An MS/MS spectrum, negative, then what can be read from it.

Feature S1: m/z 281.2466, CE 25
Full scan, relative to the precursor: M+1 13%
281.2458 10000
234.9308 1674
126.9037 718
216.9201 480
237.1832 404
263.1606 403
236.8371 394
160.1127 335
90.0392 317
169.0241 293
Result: Ion formula probably C18H33O2-. This scan alone may not settle the call. tR 16.1 min.

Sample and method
Species: Mus musculus
Instrument: Thermo Q Exactive Plus Orbitrap
Study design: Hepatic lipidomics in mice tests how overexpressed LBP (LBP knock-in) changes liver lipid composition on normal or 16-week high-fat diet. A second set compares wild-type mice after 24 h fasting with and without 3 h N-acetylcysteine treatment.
Material: liver
Treatment: high-fat diet
Method: negative mode, reversed phase C18
Time: 16 weeks
Genotype: wild type
Title: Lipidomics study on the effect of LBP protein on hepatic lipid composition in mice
